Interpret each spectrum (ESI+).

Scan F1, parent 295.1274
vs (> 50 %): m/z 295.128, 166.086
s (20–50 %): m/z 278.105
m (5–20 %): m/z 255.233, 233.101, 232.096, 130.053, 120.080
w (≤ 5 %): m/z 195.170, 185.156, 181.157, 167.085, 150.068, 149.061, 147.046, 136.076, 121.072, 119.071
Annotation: Tentatively Glutamylphenylalanine, NC(CCC(=O)NC(Cc1ccccc1)C(=O)O)C(=O)O (C14H18N2O5, [M+H]+). Likely class: Carboxylic acids and derivatives. Estimated probability 0.61. RT = 116 s.
Peak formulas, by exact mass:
119.071 C5H11O3+
120.080 C8H10N+
166.086 C9H12NO2+
167.085 C13H11+
232.096 C13H14NO3+ (CH5NO2 lost)
295.128 C14H19N2O5+ (precursor)
Chance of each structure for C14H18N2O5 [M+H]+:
Glutamylphenylalanine, NC(CCC(=O)NC(Cc1ccccc1)C(=O)O)C(=O)O, p=0.61
other, p=0.39

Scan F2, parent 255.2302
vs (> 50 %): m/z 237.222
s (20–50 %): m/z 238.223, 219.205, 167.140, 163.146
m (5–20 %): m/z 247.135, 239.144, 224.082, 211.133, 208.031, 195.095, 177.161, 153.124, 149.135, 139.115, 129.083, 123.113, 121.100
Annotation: Likely formula C16H30O2 ([M+H]+, ion C16H31O2+). Some main peaks are unassigned, so the spectrum may be mixed. RT = 116 s

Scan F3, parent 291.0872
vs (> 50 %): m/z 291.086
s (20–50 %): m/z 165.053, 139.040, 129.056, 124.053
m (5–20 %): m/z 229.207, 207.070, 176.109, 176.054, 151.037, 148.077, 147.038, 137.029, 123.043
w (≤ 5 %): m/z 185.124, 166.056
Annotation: Likely formula C15H14O6 ([M+H]+, ion C15H15O6+). RT = 120 s

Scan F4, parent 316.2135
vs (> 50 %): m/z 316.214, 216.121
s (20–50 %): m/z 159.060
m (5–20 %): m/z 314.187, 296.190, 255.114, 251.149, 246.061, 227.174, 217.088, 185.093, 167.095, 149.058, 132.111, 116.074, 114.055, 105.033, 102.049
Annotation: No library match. No confident formula. Small ions: 114.055 C5H8NO2+. RT = 120 s

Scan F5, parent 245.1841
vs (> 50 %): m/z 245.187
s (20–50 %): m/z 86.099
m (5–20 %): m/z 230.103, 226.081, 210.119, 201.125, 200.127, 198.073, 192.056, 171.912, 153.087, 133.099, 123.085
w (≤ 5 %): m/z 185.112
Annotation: Ion formula C12H25N2O3+; adduct and structure open. This scan alone may not settle the call. RT = 122 s

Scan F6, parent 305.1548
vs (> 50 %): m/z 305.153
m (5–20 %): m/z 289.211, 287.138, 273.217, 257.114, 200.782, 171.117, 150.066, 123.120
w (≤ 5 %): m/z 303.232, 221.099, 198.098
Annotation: Ion formula C12H26NaO7+; adduct and structure open. This ion alone may not settle the call. RT = 122 s

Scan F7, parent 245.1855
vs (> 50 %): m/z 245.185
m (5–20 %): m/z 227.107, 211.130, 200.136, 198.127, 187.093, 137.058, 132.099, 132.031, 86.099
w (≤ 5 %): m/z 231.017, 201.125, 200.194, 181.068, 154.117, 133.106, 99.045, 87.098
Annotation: Ion formula C12H25N2O3+; adduct and structure open. This scan alone may not settle the call. RT = 122 s

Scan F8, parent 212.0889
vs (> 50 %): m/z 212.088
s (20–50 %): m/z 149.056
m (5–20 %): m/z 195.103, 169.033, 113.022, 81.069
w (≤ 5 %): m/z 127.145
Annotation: Tentative composition C8H15NNaO4+. Estimated probability 0.73. RT = 124 s.
Peak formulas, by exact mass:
81.069 C6H9+
113.022 C5H5O3+ (C3H10NNaO lost)
149.056 C7H10NaO2+ (CH5NO2 lost)
212.088 C8H15NNaO4+ (precursor)

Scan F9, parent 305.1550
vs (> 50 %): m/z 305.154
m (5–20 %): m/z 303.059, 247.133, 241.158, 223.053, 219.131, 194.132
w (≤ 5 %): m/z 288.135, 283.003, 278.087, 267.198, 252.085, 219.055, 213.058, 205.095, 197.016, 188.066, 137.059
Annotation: Tentative composition C12H26NaO7+. This ion alone may not settle the call. RT = 124 s

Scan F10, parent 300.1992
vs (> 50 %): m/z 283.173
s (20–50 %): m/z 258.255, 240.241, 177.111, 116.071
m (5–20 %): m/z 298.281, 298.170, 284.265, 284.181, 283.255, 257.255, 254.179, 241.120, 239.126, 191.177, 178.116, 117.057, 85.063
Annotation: Tentative composition C12H30NO7+. This scan alone may not settle the call. RT = 126 s

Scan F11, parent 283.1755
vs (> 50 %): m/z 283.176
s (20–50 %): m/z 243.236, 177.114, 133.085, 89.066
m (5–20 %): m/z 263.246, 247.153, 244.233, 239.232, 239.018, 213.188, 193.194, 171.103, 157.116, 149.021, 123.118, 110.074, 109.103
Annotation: Ion formula C12H27O7+; adduct and structure open. This scan alone may not settle the call. RT = 127 s

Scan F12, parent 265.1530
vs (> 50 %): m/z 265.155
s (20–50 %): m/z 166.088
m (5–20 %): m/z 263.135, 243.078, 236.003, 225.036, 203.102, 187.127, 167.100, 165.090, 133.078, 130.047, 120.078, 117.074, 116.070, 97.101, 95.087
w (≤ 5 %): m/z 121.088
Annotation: Tentative composition C14H21N2O3+. This scan alone may not settle the call. RT = 129 s

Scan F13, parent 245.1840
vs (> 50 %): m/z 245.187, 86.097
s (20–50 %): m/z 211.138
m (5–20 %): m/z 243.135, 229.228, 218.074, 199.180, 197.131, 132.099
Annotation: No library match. Candidate ion formulas, none certain: C12H25N2O3+, score 0.37. RT = 129 s

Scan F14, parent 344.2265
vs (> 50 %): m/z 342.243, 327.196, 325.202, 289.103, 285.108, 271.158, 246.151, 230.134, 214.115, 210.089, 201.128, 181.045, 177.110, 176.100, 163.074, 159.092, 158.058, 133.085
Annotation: Tentative composition C14H34NO8+. This scan alone may not settle the call. Some main peaks are unassigned, so the spectrum may be mixed. RT = 130 s

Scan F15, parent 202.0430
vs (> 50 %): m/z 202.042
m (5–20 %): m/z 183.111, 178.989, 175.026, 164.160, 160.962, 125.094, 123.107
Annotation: Tentative composition C10H8N3S+. This scan alone may not settle the call. RT = 130 s

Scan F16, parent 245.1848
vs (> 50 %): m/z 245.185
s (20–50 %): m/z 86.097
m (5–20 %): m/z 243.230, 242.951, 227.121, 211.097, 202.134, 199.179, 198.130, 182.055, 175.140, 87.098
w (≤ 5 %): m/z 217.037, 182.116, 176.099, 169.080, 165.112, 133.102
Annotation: Likely formula C12H24N2O3 ([M+H]+, ion C12H25N2O3+). RT = 131 s

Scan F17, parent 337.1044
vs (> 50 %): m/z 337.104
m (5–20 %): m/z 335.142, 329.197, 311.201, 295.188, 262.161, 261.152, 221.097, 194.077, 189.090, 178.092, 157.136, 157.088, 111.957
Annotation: Tentative composition C18H18NaO5+. This ion alone may not settle the call. RT = 131 s

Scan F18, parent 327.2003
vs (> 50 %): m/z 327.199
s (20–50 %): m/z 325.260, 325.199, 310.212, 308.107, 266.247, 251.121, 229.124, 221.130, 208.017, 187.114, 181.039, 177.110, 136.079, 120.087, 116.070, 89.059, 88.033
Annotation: Tentatively heptaethylene glycol, OCCOCCOCCOCCOCCOCCOCCO (C14H30O8, [M+H]+). Some main peaks are unassigned, so the spectrum may be mixed. RT = 134 s

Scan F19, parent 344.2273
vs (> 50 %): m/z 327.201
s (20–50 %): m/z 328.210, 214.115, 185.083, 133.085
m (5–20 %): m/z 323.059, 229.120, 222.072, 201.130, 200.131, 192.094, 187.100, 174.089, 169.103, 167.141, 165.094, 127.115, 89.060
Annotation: Tentative composition C14H34NO8+. This scan alone may not settle the call. RT = 135 s

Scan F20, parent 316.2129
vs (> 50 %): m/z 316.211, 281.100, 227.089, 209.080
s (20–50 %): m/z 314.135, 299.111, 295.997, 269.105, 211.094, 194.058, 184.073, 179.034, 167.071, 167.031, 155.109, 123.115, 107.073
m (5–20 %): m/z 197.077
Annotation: Tentative composition C16H30NO5+. This spectrum alone may not be enough to confirm it. Some main peaks are unassigned, so the spectrum may be mixed. RT = 135 s

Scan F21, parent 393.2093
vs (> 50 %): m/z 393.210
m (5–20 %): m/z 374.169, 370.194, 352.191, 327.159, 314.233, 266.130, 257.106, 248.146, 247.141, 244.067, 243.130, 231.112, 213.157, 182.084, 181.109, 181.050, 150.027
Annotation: Ion formula C16H34NaO9+; adduct and structure open. This ion alone may not settle the call. RT = 136 s

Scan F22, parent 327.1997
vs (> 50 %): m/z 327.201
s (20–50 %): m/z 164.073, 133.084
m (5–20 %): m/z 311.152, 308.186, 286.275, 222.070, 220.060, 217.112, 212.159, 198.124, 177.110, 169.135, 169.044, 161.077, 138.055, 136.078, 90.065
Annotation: Tentatively heptaethylene glycol, OCCOCCOCCOCCOCCOCCOCCO (C14H30O8, [M+H]+). RT = 136 s

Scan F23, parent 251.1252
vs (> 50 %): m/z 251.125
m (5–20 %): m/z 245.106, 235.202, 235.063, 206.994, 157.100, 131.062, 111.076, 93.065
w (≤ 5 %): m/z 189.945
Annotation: Tentative composition C12H20NaO4+. This scan alone may not settle the call. RT = 136 s

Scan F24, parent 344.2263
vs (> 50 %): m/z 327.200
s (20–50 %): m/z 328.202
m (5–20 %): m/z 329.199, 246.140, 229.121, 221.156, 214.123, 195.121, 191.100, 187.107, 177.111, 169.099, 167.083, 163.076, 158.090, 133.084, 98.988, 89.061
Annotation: Tentatively heptaethylene glycol, OCCOCCOCCOCCOCCOCCOCCO (C14H30O8, [M+NH4]+). This scan alone may not settle the call. Estimated probability 0.57. RT = 137 s.
Peak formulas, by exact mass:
133.084 C6H13O3+
163.076 C10H11O2+
169.099 C13H13+
177.111 C8H17O4+
195.121 C8H19O5+
327.200 C14H31O8+ (NH3 lost)
Chance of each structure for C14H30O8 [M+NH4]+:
heptaethylene glycol, OCCOCCOCCOCCOCCOCCOCCO, p=0.57
other, p=0.43

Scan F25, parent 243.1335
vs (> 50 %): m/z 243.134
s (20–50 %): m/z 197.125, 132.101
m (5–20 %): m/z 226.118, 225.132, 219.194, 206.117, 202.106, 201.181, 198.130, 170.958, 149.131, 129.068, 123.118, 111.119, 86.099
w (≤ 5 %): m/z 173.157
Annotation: Likely formula C11H18N2O4 ([M+H]+, ion C11H19N2O4+). RT = 137 s

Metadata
Organism or sample type: Homo sapiens
Acquired on: maXis
Preparation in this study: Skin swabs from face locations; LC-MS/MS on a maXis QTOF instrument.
Run details: treatment: Colgate facial cleanser; time: day 14, 4 hours after use; material: facial skin swab
Project: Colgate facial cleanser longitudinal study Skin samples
Keywords: Facial cleanser, skin, temporal
Accession: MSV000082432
